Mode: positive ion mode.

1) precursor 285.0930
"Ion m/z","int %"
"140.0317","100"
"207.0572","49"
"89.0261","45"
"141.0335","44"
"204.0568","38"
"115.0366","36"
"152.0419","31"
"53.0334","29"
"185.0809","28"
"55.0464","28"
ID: Not annotated. Eluted at 71 s.

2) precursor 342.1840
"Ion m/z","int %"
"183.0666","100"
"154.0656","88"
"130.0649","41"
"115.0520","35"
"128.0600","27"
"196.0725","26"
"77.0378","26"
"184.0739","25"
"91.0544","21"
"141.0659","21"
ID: Small ions: 130.0649 C9H8N+, 91.0544 C7H7+. Eluted at 181 s.

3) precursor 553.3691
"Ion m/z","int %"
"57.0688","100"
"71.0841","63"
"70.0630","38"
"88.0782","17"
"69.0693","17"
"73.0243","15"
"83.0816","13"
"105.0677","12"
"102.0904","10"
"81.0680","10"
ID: Small ions: 71.0841 C5H11+, 69.0693 C5H9+, 57.0688 C4H9+. Eluted at 181 s.

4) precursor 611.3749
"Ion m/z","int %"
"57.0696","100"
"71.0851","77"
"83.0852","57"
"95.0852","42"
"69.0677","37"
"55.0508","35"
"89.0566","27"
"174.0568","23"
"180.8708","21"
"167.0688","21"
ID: Small ions: 83.0852 C6H11+, 71.0851 C5H11+, 57.0696 C4H9+. Eluted at 174 s.

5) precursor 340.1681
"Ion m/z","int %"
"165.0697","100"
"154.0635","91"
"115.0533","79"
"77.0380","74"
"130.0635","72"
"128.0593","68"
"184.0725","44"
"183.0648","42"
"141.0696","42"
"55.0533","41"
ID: Candidate ion formulas, none certain: C16H26N3O3S+ 0.18. Small ions: 141.0696 C11H9+, 55.0533 C4H7+. Eluted at 171 s.

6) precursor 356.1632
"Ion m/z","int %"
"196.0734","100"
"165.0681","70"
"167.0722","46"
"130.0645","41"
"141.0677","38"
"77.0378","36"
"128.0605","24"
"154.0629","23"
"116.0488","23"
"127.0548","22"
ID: Unknown. Eluted at 176 s.

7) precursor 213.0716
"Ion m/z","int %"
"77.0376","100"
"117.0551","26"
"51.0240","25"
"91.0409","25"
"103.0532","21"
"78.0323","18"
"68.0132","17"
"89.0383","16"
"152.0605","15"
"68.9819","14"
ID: Small ions: 51.0240 C4H3+. Eluted at 62 s.

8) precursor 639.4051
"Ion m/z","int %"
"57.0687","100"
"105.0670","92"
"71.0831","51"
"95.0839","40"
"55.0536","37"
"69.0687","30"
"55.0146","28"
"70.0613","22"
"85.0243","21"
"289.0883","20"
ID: Small ions: 69.0687 C5H9+, 57.0687 C4H9+, 55.0536 C4H7+. Eluted at 184 s.

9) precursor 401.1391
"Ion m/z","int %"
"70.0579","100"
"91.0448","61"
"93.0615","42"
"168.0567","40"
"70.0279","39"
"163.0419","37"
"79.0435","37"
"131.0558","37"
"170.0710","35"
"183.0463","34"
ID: Small ions: 70.0279 C3H4NO+. Eluted at 77 s.

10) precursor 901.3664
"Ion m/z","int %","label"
"280.9747","100",""
"194.9771","51","C4H3O9+"
"366.9738","43",""
"281.9768","10",""
"452.9671","10",""
"298.9752","9",""
"195.9796","9",""
"212.9782","5",""
"538.9738","4",""
"108.9745","4",""
ID: Likely CC(O)CC(=O)OC(C)CC(=O)OC(C)CC(=O)OC(C)CC(=O)OC(C)CC(=O)OC(C)CC(=O)OC(C)CC(=O)OC(C)CC(=O)OC(C)CC(=O)OC(C)CC(=O)O (C40H62O21, [M+Na]+). A better scan would help confirm this. Eluted at 135 s.
Possible structures for C40H62O21 [M+Na]+ (probability): CC(O)CC(=O)OC(C)CC(=O)OC(C)CC(=O)OC(C)CC(=O)OC(C)CC(=O)OC(C)CC(=O)OC(C)CC(=O)OC(C)CC(=O)OC(C)CC(=O)OC(C)CC(=O)O: 0.72 | not listed: 0.28

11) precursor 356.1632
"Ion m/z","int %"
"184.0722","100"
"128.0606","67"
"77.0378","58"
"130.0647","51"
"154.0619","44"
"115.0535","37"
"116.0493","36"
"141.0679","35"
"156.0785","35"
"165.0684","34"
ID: Candidate ion formulas, none certain: C16H26N3O4S+ 0.09. Small ions: 116.0493 C8H6N+. Eluted at 202 s.

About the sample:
Organism or sample type: Antarctic bacteria
Mass spectrometer: Agilent QTOF
Preparation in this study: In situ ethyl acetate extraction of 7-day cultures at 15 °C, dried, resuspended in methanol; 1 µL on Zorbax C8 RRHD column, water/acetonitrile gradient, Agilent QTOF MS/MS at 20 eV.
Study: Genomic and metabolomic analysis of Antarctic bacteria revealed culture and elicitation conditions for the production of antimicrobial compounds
